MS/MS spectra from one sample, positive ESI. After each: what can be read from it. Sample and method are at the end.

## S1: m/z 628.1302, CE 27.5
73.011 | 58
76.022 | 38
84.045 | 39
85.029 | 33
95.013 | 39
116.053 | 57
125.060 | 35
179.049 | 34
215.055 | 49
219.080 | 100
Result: Low-mass fragments fit 125.060 C7H9O2+, 95.013 C5H3O2+. No confident formula. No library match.

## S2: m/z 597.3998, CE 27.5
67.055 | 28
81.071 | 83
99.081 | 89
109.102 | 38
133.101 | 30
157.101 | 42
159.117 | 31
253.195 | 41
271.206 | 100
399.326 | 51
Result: Ion C33H57O9+, likely [M+H]+ of C33H56O9; structure open. Likely class: Steroids and steroid derivatives. Estimated probability 0.87.
Assigned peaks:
  399.326: C27H43O2+ (C6H14O7 lost)
  271.206: C19H27O+
  253.195: C19H25+
  159.117: C12H15+
  157.101: C12H13+
  133.101: C10H13+
  109.102: C8H13+
  99.081: C6H11O+
  81.071: C6H9+
  67.055: C5H7+

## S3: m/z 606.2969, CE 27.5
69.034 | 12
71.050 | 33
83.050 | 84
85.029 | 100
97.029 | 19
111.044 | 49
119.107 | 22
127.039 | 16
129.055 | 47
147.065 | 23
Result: Ion formula probably C24H48NO16+. Estimated probability 0.82.
Assigned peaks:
  147.065: C6H11O4+
  129.055: C6H9O3+
  127.039: C6H7O3+
  119.107: C6H15O2+
  111.044: C6H7O2+
  97.029: C5H5O2+
  85.029: C4H5O2+
  83.050: C5H7O+
  71.050: C4H7O+
  69.034: C4H5O+
Structure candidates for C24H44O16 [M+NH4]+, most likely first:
  COCC1OC(OC2C(COC)OC(OC3C(COC)OC(O)C(OC)C3O)C(OC)C2O)C(OC)C(O)C1O: 20%
  CC(C)(C)CCOC1OC(COC2OC(CO)C(O)C(O)C2O)C(O)C(OC2OC(CO)C(O)C(O)C2O)C1O: 8%
  COC1C(O)OC(CO)C(OC2OC(CO)C(OC3OC(CO)C(O)C(OC)C3OC)C(OC)C2OC)C1OC: 5%
  CCOCC1OC(O)C(OCC)C(OCC)C1OC1OC(CO)C(OC2OC(CO)C(O)C(O)C2O)C(O)C1O: 4%
  none of these: 63%

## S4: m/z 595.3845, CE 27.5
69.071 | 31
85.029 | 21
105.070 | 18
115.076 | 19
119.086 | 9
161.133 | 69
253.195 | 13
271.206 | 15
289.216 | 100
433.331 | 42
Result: Precursor loses C6H10O5 to 433.331. Ranked ion formulas (unconfirmed): C33H55O9+ (81% of fragment height). If right, neutral C33H54O9, [M+H]+. Under C33H55O9+: main product ions: 433.331 C27H45O4+, 289.216 C19H29O2+, 271.206 C19H27O+, 253.195 C19H25+, 161.133 C12H17+, 119.086 C9H11+, 115.076 C6H11O2+, 105.070 C8H9+, 85.029 C4H5O2+, 69.071 C5H9+. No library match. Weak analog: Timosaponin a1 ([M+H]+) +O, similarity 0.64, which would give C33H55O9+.

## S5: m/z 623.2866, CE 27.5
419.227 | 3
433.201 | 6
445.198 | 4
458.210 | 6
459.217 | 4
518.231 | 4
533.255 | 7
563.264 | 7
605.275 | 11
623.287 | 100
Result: Ion formula probably C36H39N4O6+. Estimated probability 0.63.
Assigned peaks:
  623.287: C36H39N4O6+ precursor
  533.255: C33H33N4O3+ (C3H6O3 lost)
  518.231: C32H30N4O3+•
  433.201: C27H29O5+ (C9H10N4O lost)

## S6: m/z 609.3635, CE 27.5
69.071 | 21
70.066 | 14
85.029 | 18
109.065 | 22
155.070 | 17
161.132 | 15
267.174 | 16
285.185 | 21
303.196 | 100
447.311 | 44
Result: Precursor loses C6H10O5 to 447.311. Low-mass fragments fit 161.132 C12H17+, 155.070 C8H11O3+, 109.065 C7H9O+. No confident formula. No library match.

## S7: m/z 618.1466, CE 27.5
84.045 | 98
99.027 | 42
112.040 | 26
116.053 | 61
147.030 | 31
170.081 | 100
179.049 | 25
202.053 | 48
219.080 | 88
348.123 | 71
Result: Low-mass fragments fit 170.081 C8H12NO3+, 112.040 C5H6NO2+. No confident formula. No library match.

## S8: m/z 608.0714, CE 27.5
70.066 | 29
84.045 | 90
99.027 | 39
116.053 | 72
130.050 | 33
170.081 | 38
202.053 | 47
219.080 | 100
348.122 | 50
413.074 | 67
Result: Low-mass fragments fit 170.081 C8H12NO3+, 130.050 C5H8NO3+. No confident formula. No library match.

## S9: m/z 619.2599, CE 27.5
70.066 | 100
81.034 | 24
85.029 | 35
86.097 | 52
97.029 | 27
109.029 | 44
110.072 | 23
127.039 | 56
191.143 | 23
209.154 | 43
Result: Low-mass fragments fit 127.039 C6H7O3+, 110.072 C5H8N3+, 97.029 C5H5O2+. Commonly read as 110.072 (histidine immonium), though other structures fit. No confident formula. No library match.

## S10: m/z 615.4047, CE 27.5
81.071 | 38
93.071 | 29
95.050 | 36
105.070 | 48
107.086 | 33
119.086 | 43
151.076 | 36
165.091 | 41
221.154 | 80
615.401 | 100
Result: Low-mass fragments fit 165.091 C10H13O2+, 151.076 C9H11O2+, 119.086 C9H11+, 107.086 C8H11+, 105.070 C8H9+. Ranked ion formulas (unconfirmed): C40H55O5+ (76% of fragment height). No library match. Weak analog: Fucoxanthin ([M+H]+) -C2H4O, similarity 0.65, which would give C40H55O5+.

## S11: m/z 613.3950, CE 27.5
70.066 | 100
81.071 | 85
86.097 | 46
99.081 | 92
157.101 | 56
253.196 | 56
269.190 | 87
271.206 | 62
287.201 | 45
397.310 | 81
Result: Low-mass fragments fit 157.101 C12H13+, 99.081 C6H11O+. No confident formula. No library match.

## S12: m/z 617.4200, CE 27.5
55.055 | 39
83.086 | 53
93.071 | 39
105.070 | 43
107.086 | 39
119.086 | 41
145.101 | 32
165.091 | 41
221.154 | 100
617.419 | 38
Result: Ion formula probably C40H57O5+. Estimated probability 0.89.
Assigned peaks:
  617.419: C40H57O5+ precursor
  221.154: C14H21O2+
  165.091: C10H13O2+
  145.101: C11H13+
  119.086: C9H11+
  107.086: C8H11+
  105.070: C8H9+
  93.071: C7H9+
  83.086: C6H11+
  55.055: C4H7+

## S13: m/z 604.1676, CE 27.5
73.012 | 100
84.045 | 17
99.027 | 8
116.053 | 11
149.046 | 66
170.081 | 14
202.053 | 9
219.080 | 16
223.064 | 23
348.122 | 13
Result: Low-mass fragments fit 170.081 C8H12NO3+, 149.046 C6H5N4O+. No confident formula. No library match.

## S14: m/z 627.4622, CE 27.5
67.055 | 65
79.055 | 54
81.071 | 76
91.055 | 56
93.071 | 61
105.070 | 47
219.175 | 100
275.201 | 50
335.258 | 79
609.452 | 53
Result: Ion formula probably C39H63O6+.
Assigned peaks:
  609.452: C39H61O5+ (H2O lost)
  335.258: C21H35O3+
  275.201: C18H27O2+
  219.175: C15H23O+
  105.070: C8H9+
  93.071: C7H9+
  91.055: C7H7+
  81.071: C6H9+
  79.055: C6H7+
  67.055: C5H7+

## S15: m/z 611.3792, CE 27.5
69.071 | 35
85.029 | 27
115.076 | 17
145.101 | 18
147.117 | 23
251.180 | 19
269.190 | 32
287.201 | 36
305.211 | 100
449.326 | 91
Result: Ion C33H55O10+, likely [M+H]+ of C33H54O10; structure open. Estimated probability 0.81.
Assigned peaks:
  449.326: C27H45O5+ (C6H10O5 lost)
  305.211: C19H29O3+
  287.201: C19H27O2+
  269.190: C19H25O+
  251.180: C19H23+
  147.117: C11H15+
  145.101: C11H13+
  115.076: C6H11O2+
  85.029: C4H5O2+
  69.071: C5H9+

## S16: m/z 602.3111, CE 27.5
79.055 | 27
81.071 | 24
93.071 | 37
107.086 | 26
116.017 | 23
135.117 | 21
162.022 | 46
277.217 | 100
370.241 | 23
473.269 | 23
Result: Ion C28H48N3O9S+, likely [M+H]+ of C28H47N3O9S; structure open. Likely class: Carboxylic acids and derivatives. Estimated probability 0.80.
Assigned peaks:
  473.269: C23H41N2O6S+ (C5H7NO3 lost)
  370.241: C20H36NO3S+
  277.217: C18H29O2+
  162.022: C5H8NO3S+
  135.117: C10H15+
  116.017: C4H6NOS+
  107.086: C8H11+
  93.071: C7H9+
  81.071: C6H9+
  79.055: C6H7+

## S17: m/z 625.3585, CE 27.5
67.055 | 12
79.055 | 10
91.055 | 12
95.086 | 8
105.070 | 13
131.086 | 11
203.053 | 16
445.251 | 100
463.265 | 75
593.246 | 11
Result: Ion formula probably C33H53O11+.

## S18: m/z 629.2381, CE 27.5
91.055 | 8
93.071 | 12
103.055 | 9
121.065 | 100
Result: Low-mass fragments fit 121.065 C8H9O+, 103.055 C8H7+, 93.071 C7H9+. No confident formula. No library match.

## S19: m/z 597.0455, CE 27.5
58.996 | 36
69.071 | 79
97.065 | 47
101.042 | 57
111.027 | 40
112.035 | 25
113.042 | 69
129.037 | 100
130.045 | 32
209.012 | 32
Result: Low-mass fragments fit 97.065 C6H9O+. No confident formula. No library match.

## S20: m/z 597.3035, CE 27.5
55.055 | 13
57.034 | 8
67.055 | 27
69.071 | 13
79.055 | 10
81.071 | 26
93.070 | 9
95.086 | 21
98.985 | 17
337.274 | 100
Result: Tentatively the lipid LPI 18:2 (C27H49O12P, [M+H]+). Estimated probability 0.59.
Assigned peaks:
  337.274: C21H37O3+
  98.985: H4O4P+
  95.086: C7H11+
  93.070: C7H9+
  81.071: C6H9+
  79.055: C6H7+
  69.071: C5H9+
  67.055: C5H7+
  57.034: C3H5O+
  55.055: C4H7+

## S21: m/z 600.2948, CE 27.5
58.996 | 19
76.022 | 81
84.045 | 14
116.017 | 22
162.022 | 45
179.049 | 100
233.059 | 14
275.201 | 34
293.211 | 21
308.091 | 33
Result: Ion formula probably C28H46N3O9S+. Likely class: Carboxylic acids and derivatives. Estimated probability 0.86.
Assigned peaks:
  308.091: C10H18N3O6S+
  293.211: C18H29O3+
  275.201: C18H27O2+
  162.022: C5H8NO3S+
  116.017: C4H6NOS+
  84.045: C4H6NO+
  76.022: C2H6NS+
  58.996: C2H3S+

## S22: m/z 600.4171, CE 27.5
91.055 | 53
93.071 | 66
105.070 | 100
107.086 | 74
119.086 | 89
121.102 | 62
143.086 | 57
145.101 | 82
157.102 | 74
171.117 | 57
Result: Low-mass fragments fit 171.117 C13H15+, 157.102 C12H13+, 145.101 C11H13+, 143.086 C11H11+, 121.102 C9H13+, 119.086 C9H11+, 107.086 C8H11+, 105.070 C8H9+. No confident formula. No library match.

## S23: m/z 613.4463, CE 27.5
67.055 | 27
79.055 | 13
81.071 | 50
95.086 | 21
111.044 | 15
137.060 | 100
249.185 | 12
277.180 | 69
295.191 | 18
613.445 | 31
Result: Ion formula probably C38H61O6+. Estimated probability 0.69.
Assigned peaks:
  613.445: C38H61O6+ precursor
  295.191: C17H27O4+
  277.180: C17H25O3+
  249.185: C16H25O2+
  137.060: C8H9O2+
  111.044: C6H7O2+
  95.086: C7H11+
  81.071: C6H9+
  79.055: C6H7+
  67.055: C5H7+

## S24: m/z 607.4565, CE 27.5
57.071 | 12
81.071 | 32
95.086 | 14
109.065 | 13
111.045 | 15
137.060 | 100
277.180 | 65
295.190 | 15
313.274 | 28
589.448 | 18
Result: Ion formula probably C36H63O7+. Estimated probability 0.79.
Assigned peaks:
  589.448: C36H61O6+ (H2O lost)
  313.274: C19H37O3+
  295.190: C17H27O4+
  277.180: C17H25O3+
  137.060: C8H9O2+
  111.045: C6H7O2+
  109.065: C7H9O+
  95.086: C7H11+
  81.071: C6H9+
  57.071: C4H9+

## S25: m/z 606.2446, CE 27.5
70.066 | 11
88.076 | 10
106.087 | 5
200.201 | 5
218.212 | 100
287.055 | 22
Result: Ranked ion formulas (unconfirmed): C32H36N3O9+ (66% of fragment height). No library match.

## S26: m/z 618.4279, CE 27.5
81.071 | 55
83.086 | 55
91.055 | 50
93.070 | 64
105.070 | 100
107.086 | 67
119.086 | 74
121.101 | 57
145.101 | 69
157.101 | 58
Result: Low-mass fragments fit 157.101 C12H13+, 145.101 C11H13+, 121.101 C9H13+, 119.086 C9H11+, 107.086 C8H11+, 105.070 C8H9+, 93.070 C7H9+. No confident formula. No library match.

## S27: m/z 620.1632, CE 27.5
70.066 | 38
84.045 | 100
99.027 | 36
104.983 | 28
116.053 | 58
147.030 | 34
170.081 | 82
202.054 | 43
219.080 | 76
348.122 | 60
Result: Low-mass fragments fit 170.081 C8H12NO3+. No confident formula. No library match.

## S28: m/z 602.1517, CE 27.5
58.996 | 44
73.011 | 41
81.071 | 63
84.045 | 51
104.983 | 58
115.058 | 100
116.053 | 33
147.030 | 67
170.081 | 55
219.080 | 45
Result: Low-mass fragments fit 170.081 C8H12NO3+. No confident formula. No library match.

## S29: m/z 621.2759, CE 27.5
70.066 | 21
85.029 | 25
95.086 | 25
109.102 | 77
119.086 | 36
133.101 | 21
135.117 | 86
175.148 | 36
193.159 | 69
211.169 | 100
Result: Low-mass fragments fit 135.117 C10H15+, 133.101 C10H13+, 119.086 C9H11+, 109.102 C8H13+, 95.086 C7H11+. No confident formula. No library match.

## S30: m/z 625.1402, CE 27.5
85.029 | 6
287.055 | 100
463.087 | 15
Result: [M+H]+ of C27H28O17; a weak lead is Luteolin 7-glucuronide-3'-glucoside, O=C(O)C1OC(Oc2cc(O)c3c(=O)cc(-c4ccc(O)c(OC5OC(CO)C(O)C(O)C5O)c4)oc3c2)C(O)C(O)C1O or something close to it. Estimated probability 0.53.
Assigned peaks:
  463.087: C21H19O12+ (C6H10O5 lost)
  287.055: C15H11O6+
  85.029: C4H5O2+
Structure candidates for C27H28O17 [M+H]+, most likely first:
  Luteolin 7-glucuronide-3'-glucoside, O=C(O)C1OC(Oc2cc(O)c3c(=O)cc(-c4ccc(O)c(OC5OC(CO)C(O)C(O)C5O)c4)oc3c2)C(O)C(O)C1O: 9%
  Luteolin 4'-glucoside 7-galacturonide, O=C(O)C1OC(Oc2cc(O)c3c(=O)cc(-c4ccc(OC5OC(CO)C(O)C(O)C5O)c(O)c4)oc3c2)C(O)C(O)C1O: 7%
  none of these: 84%

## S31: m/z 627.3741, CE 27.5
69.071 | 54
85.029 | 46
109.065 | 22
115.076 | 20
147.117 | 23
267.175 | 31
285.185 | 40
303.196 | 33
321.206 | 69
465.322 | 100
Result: Ion C33H55O11+, likely [M+H]+ of C33H54O11; structure open. Likely class: Steroids and steroid derivatives. Estimated probability 0.88.
Assigned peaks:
  465.322: C27H45O6+ (C6H10O5 lost)
  321.206: C19H29O4+
  303.196: C19H27O3+
  285.185: C19H25O2+
  267.175: C19H23O+
  147.117: C11H15+
  115.076: C6H11O2+
  109.065: C7H9O+
  85.029: C4H5O2+
  69.071: C5H9+

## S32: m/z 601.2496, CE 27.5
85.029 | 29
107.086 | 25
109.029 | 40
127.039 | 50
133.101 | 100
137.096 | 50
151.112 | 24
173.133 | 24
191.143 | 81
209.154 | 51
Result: Low-mass fragments fit 173.133 C13H17+, 151.112 C10H15O+, 137.096 C9H13O+, 133.101 C10H13+, 127.039 C6H7O3+, 109.029 C6H5O2+, 107.086 C8H11+. No confident formula. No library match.

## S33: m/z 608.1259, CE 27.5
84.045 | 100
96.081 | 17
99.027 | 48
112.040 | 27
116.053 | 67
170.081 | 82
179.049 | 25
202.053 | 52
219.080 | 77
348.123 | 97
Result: Low-mass fragments fit 170.081 C8H12NO3+, 112.040 C5H6NO2+, 96.081 C6H10N+. No confident formula. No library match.

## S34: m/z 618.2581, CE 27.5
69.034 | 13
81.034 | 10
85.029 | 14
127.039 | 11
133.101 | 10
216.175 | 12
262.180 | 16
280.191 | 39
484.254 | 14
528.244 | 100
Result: Low-mass fragments fit 133.101 C10H13+, 127.039 C6H7O3+. No confident formula. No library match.

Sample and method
Study organism: Allium macrostemon
Acquired on: Q Exactive
Data set: Reference metabolome of Allium macrostemon, several tissues, redundant spectra removed
